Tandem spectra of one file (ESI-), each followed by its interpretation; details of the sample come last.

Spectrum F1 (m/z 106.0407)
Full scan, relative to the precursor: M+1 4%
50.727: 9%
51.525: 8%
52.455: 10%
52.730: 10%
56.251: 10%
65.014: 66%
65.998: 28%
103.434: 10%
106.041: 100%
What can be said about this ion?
C5H4N3-; most likely C5H5N3 as [M-H]-. No structure assigned. RT 988 s. CE 30.

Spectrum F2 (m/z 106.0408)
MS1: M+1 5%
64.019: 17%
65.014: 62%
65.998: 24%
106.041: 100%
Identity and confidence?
C5H4N3-; most likely C5H5N3 as [M-H]-. No structure assigned. A better scan would help confirm this. RT 993 s. CE 30.
Peak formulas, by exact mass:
  m/z 106.041 precursor
  m/z 65.014 C3HN2- loss of C2H3N
  m/z 64.019 C4H2N- loss of CH2N2

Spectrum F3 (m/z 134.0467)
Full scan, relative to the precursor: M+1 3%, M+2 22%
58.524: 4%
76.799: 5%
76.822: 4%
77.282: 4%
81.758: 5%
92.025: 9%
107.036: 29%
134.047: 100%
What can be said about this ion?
[M-H]- of C5H5N5; best candidate, uncertain: Adenine, Nc1nc[nH]c2ncnc1-2. A better scan would help confirm this. RT 997 s. CE 30.
Candidates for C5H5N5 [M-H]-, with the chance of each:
  Adenine, Nc1nc[nH]c2ncnc1-2, p=0.56
  1H-Pyrazolo[3,4-d]pyrimidin-4-amine, Nc1ncnc2[nH]ncc12, p=0.11
  none of these, p=0.33
Peak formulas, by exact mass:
  m/z 134.047 precursor
  m/z 107.036 C4H3N4- loss of HCN
  m/z 92.025 C4H2N3- loss of CH2N2

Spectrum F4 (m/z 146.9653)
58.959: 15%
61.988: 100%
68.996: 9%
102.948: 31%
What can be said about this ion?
Likely inorganic or metal-containing ion. A better scan would help confirm this. The spectrum may be mixed. RT 1003 s. CE 30.

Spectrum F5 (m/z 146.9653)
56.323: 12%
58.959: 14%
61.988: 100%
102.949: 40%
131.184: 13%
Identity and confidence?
Likely inorganic or metal-containing ion. A better scan would help confirm this. The spectrum may be mixed. RT 1007 s. CE 30.

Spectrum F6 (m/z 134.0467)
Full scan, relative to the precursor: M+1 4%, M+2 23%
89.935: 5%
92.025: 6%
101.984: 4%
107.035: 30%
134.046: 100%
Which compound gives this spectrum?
[M-H]- of C5H5N5; best candidate, uncertain: Adenine, Nc1nc[nH]c2ncnc1-2. RT 1010 s. CE 30.
Candidates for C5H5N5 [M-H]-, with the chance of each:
  Adenine, Nc1nc[nH]c2ncnc1-2, p=0.66
  1,6-dihydroimidazo[4,5-e][1,2,4]triazepine, C1=NNC=Nc2nc[nH]c21, p=0.05
  1H-Pyrazolo[3,4-d]pyrimidin-4-amine, Nc1ncnc2[nH]ncc12, p=0.04
  none of these, p=0.25
Peak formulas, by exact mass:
  m/z 134.046 precursor
  m/z 107.035 C4H3N4- loss of HCN
  m/z 92.025 C4H2N3- loss of CH2N2

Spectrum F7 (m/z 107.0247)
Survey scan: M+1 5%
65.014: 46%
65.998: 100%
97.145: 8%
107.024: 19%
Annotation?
C5H3N2O-; most likely C5H4N2O as [M-H]-. No structure assigned. RT 1013 s. CE 30.
Candidates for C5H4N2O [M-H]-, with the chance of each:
  3-oxopentanedinitrile, N#CCC(=O)CC#N, p=0.29
  none of these, p=0.71
Peak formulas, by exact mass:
  m/z 107.024 precursor
  m/z 65.998 C3NO- loss of C2H3N
  m/z 65.014 C3HN2- loss of C2H2O

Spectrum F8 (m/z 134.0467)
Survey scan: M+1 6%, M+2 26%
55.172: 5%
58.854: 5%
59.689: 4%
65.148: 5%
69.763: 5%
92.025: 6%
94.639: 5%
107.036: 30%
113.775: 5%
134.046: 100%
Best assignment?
[M-H]- of C5H5N5; best candidate, uncertain: Adenine, Nc1nc[nH]c2ncnc1-2. A better scan would help confirm this. RT 1014 s. CE 30.
Candidates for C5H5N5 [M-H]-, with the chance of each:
  Adenine, Nc1nc[nH]c2ncnc1-2, p=0.67
  1H-Pyrazolo[3,4-d]pyrimidin-4-amine, Nc1ncnc2[nH]ncc12, p=0.04
  none of these, p=0.29
Peak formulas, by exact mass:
  m/z 134.046 precursor
  m/z 107.036 C4H3N4- loss of HCN
  m/z 92.025 C4H2N3- loss of CH2N2

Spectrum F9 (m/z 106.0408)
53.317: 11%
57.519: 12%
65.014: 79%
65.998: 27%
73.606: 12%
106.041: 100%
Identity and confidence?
C5H4N3-; most likely C5H5N3 as [M-H]-. No structure assigned. RT 1015 s. CE 30.
Peak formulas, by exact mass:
  m/z 106.041 precursor
  m/z 65.014 C3HN2- loss of C2H3N

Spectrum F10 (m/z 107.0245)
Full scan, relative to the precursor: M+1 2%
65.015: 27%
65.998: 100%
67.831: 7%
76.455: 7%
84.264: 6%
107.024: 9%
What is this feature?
C5H3N2O-; most likely C5H4N2O as [M-H]-. No structure assigned. RT 1018 s. CE 30.
Candidates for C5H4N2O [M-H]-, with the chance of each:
  3-oxopentanedinitrile, N#CCC(=O)CC#N, p=0.29
  none of these, p=0.71
Peak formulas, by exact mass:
  m/z 107.024 precursor
  m/z 65.998 C3NO- loss of C2H3N
  m/z 65.015 C3HN2- loss of C2H2O

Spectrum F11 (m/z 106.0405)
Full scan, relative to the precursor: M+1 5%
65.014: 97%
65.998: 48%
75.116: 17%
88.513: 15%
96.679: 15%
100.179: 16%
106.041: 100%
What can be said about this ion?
C5H4N3-; most likely C5H5N3 as [M-H]-. No structure assigned. RT 1019 s. CE 30.

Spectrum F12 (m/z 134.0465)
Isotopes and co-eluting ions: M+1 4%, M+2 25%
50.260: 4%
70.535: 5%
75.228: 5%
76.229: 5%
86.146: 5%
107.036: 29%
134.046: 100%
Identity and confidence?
[M-H]- of C5H5N5; best candidate, uncertain: Adenine, Nc1nc[nH]c2ncnc1-2. A better scan would help confirm this. RT 1023 s. CE 30.
Candidates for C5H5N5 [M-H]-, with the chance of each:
  Adenine, Nc1nc[nH]c2ncnc1-2, p=0.67
  1H-Pyrazolo[3,4-d]pyrimidin-4-amine, Nc1ncnc2[nH]ncc12, p=0.04
  none of these, p=0.29
Peak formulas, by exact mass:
  m/z 134.046 precursor
  m/z 107.036 C4H3N4- loss of HCN

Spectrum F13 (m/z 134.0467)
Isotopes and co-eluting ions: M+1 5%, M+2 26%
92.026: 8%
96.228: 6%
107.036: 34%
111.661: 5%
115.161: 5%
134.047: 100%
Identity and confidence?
C5H4N5-; most likely C5H5N5 as [M-H]-. No structure assigned. A better scan would help confirm this. RT 1027 s. CE 30.
Candidates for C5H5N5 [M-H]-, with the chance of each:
  Adenine, Nc1nc[nH]c2ncnc1-2, p=0.39
  1H-Pyrazolo[3,4-d]pyrimidin-4-amine, Nc1ncnc2[nH]ncc12, p=0.11
  4-amino-1H-imidazole-5-carboximidoyl isocyanide, [C-]#[N+]C(=N)c1[nH]cnc1N, p=0.03
  none of these, p=0.47
Peak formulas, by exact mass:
  m/z 134.047 precursor
  m/z 107.036 C4H3N4- loss of HCN
  m/z 92.026 C4H2N3- loss of CH2N2

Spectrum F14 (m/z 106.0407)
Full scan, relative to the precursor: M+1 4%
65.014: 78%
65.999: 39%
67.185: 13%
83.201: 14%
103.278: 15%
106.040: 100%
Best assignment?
C5H4N3-; most likely C5H5N3 as [M-H]-. No structure assigned. RT 1027 s. CE 30.

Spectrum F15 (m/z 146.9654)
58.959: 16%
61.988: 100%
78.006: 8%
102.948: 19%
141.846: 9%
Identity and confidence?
Likely inorganic or metal-containing ion. A better scan would help confirm this. The spectrum may be mixed. RT 1028 s. CE 30.

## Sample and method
MS platform: Thermo Q Exactive HF hybrid Orbitrap
Study design: HEK293T cells transfected with GFP or SCCPDH-Myc were treated with DMSO or the CF corrector VX-445 to probe the off-target SCCPDH. Untargeted metabolomics tests whether SCCPDH overexpression alters amino acid metabolism and whether VX-445 gives opposite changes.
Run type: pooled QC
Sample metadata: chromatography: HILIC; XBridge BEH Amide (100 x 2.1mm,2.5um); material: HEK cells
Dataset: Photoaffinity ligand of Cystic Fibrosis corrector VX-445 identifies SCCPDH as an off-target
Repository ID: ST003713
